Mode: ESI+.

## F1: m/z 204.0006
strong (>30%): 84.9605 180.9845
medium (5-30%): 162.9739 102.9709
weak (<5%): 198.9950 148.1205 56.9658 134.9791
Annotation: Likely inorganic or metal-containing ion. Confidence 0.80. Observed at 3.6 min.

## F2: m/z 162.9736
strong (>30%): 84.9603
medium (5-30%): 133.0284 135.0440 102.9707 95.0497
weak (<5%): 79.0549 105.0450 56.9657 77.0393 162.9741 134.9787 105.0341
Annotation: Likely calcium adduct ion: CaC3H7O3S+. Confidence 0.60. Observed at 3.6 min.

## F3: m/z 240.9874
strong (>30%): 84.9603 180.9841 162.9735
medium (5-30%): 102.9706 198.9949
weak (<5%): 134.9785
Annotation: Likely inorganic or metal-containing ion. Confidence 0.80. Observed at 3.6 min.

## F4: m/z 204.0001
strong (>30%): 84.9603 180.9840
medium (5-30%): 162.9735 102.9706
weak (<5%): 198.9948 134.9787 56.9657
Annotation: Likely inorganic or metal-containing ion. Confidence 0.80. Observed at 3.6 min.

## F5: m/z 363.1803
strong (>30%): 363.1803 [C20H27O6+ (precursor)]
medium (5-30%): 271.1693 [C18H23O2+ (C2H4O4 lost)] 211.1484 [C16H19+] 145.1014 [C11H13+] 119.0858 [C9H11+] 289.1795 [C18H25O3+ (C2H2O3 lost)] 107.0861 [C8H11+] 155.0855 [C12H11+] 105.0705 [C8H9+] 229.1590 [C16H21O+] 81.0706 [C6H9+] 157.1013 [C12H13+] 195.1175 [C15H15+] 225.1637 [C17H21+] 169.1012 [C13H13+] 161.1327 [C12H17+] 215.1069 [C14H15O2+] 131.0856 [C10H11+] 93.0706 [C7H9+] 187.1484 [C14H19+] 159.1171 [C12H15+] 171.1169 [C13H15+] 95.0859 [C7H11+] 189.1641 [C14H21+] 173.1320 [C13H17+] 253.1582 [C18H21O+] 201.1638 [C15H21+] 143.0858 [C11H11+] 209.1334 [C16H17+] 299.1650 [C19H23O3+ (CH2O2 + H2O lost)] 147.1168 [C11H15+] 183.1171 [C14H15+] 281.1539 [C19H21O2+ (CH6O4 lost)] 133.1013 [C10H13+] 221.1332 [C17H17+]
weak (<5%): 243.1741 [C17H23O+]
Annotation: Likely formula C20H26O6 ([M+H]+, ion C20H27O6+). Confidence 0.86. Observed at 3.7 min.

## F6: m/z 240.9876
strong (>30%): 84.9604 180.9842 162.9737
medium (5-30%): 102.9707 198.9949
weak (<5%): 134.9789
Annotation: Likely inorganic or metal-containing ion. Confidence 0.80. Observed at 3.7 min.

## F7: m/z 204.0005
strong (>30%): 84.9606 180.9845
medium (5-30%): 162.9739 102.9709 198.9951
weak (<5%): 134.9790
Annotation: Likely inorganic or metal-containing ion. Confidence 0.80. Observed at 3.7 min.

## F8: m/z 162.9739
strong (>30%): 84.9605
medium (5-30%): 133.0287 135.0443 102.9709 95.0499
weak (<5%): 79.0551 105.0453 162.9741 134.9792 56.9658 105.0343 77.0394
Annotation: Likely calcium adduct ion: CaC3H7O3S+. Confidence 0.60. Observed at 3.7 min.

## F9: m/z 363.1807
strong (>30%): 363.1806 [C20H27O6+ (precursor)]
medium (5-30%): 271.1696 [C18H23O2+ (C2H4O4 lost)] 211.1484 [C16H19+] 145.1015 [C11H13+] 105.0705 [C8H9+] 119.0860 [C9H11+] 289.1809 [C18H25O3+ (C2H2O3 lost)] 155.0857 [C12H11+] 169.1016 [C13H13+] 81.0706 [C6H9+] 159.1171 [C12H15+] 161.1328 [C12H17+] 157.1012 [C12H13+] 107.0860 [C8H11+] 187.1486 [C14H19+] 95.0861 [C7H11+] 143.0857 [C11H11+] 229.1591 [C16H21O+] 171.1171 [C13H15+] 235.1494 [C18H19+] 147.1171 [C11H15+] 173.1325 [C13H17+] 183.1173 [C14H15+] 281.1534 [C19H21O2+ (CH6O4 lost)] 133.1013 [C10H13+] 185.1330 [C14H17+] 189.1642 [C14H21+] 221.1337 [C17H17+] 253.1591 [C18H21O+]
weak (<5%): 131.0857 [C10H11+] 299.1646 [C19H23O3+ (CH2O2 + H2O lost)] 197.1329 [C15H17+] 225.1633 [C17H21+] 175.1475 [C13H19+] 243.1753 [C17H23O+] 93.0705 [C7H9+]
Annotation: Likely formula C20H26O6 ([M+H]+, ion C20H27O6+). Confidence 0.86. Observed at 3.7 min.

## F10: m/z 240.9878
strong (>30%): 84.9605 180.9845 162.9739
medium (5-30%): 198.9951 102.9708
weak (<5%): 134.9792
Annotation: Likely inorganic or metal-containing ion. Confidence 0.80. Observed at 3.7 min.

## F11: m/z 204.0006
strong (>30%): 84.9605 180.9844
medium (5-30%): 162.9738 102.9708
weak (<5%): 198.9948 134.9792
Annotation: Likely inorganic or metal-containing ion. Confidence 0.80. Observed at 3.7 min.

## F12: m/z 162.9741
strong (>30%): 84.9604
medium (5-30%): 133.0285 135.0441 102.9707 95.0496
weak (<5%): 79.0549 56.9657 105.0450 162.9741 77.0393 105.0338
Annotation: Likely calcium adduct ion: CaC3H7O3S+. Confidence 0.60. Observed at 3.7 min.

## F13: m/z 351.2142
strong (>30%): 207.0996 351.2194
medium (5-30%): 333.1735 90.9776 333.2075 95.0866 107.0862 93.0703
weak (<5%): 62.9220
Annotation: Tentative composition C20H31O5+. Another ion of the same compound would help confirm this. Observed at 3.7 min.

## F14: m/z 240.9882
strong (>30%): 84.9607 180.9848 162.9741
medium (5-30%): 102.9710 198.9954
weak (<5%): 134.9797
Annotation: Likely inorganic or metal-containing ion. Confidence 0.80. Observed at 3.7 min.

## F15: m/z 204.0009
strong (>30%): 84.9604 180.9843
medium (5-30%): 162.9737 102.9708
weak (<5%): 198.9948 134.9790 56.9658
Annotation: Likely inorganic or metal-containing ion. Confidence 0.80. Observed at 3.7 min.

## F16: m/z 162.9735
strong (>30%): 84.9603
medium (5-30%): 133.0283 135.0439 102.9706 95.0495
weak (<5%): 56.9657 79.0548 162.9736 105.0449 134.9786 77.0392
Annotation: Likely calcium adduct ion: CaC3H7O3S+. Confidence 0.60. Observed at 3.8 min.

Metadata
Species: Tabernaemontana coffeoides
MS platform: Q Exactive
Method: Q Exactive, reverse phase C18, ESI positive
Extract: ethyl acetate (100%)
Material: leaves
Title: sdiv ecometabolomics toydataset
